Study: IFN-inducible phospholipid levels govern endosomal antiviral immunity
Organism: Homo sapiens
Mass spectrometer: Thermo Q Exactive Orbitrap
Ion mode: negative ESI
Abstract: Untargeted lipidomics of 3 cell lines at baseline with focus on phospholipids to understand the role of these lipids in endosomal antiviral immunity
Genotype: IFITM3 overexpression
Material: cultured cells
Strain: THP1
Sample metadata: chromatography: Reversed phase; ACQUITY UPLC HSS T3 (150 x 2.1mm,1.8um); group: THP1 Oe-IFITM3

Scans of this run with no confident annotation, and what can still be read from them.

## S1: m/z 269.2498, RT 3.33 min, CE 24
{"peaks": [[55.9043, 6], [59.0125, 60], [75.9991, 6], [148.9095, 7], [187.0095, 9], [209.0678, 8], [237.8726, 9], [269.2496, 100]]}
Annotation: Tentative composition C17H33O2-. The spectrum may be mixed.

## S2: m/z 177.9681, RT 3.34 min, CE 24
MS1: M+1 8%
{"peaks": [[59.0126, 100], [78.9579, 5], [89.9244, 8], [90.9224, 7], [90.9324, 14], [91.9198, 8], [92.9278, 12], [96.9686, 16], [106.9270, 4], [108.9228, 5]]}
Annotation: Reads as inorganic or metal-containing ion. Estimated probability 0.80.

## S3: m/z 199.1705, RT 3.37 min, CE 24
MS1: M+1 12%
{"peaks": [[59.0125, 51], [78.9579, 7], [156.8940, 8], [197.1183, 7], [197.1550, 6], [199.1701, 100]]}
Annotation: Likely formula C12H24O2 ([M-H]-, ion C12H23O2-).

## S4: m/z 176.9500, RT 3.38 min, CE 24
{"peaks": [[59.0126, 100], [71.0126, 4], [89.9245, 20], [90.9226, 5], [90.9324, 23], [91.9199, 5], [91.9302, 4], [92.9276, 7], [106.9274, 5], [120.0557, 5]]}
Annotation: Reads as inorganic or metal-containing ion. Estimated probability 0.80. The spectrum may be mixed.

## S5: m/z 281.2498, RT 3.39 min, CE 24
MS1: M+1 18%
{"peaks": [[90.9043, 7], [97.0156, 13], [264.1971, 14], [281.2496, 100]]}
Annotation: Ion formula C18H33O2-; adduct and structure open.

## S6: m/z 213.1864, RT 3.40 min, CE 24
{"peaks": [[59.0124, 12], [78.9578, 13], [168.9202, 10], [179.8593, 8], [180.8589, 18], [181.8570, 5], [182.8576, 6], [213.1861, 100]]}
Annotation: Tentative composition C13H25O2-. A better scan would help confirm this. The spectrum may be mixed.

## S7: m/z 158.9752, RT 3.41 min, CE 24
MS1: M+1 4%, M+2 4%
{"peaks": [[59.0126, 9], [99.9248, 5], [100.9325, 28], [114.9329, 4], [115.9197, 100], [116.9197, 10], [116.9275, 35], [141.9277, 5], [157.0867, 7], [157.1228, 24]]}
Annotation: Reads as inorganic or metal-containing ion. Estimated probability 0.80.

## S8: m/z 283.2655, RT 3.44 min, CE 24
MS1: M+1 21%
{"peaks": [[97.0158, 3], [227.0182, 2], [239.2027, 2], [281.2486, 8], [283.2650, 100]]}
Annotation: Ion formula C18H35O2-; adduct and structure open.

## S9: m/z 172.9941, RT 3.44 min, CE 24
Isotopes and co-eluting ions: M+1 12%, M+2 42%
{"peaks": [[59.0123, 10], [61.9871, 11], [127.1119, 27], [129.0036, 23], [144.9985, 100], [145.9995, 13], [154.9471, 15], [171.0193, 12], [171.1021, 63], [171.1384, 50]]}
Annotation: Mass differences fit CO to 144.9985, CO2 to 129.0036.

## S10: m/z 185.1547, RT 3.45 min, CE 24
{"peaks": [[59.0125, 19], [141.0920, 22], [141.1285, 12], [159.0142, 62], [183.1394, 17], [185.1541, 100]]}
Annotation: No confident match or formula. The spectrum may be mixed.

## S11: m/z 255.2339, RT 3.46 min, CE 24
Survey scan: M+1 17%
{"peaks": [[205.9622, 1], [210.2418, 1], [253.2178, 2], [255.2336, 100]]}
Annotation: Likely formula C16H32O2 ([M-H]-, ion C16H31O2-).

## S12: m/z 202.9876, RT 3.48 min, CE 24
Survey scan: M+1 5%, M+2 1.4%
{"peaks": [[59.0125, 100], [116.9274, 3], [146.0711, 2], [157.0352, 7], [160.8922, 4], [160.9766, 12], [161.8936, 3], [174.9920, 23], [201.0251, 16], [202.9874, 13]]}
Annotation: Mass differences fit CO to 174.9920, C2H2O to 160.9766.

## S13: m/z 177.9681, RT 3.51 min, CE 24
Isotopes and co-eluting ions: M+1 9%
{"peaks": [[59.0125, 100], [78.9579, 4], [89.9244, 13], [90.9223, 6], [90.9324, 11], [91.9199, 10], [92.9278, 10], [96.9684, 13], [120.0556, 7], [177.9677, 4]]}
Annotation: Reads as inorganic or metal-containing ion. Estimated probability 0.80.

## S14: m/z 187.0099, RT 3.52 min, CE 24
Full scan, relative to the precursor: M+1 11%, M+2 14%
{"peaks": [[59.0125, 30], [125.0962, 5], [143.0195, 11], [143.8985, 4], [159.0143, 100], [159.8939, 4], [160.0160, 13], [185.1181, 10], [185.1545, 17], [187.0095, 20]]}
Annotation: Mass differences fit CO to 159.0143, CO2 to 143.0195.

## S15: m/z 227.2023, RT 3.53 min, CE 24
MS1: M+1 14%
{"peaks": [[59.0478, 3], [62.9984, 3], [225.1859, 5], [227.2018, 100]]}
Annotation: Tentative composition C14H27O2-.
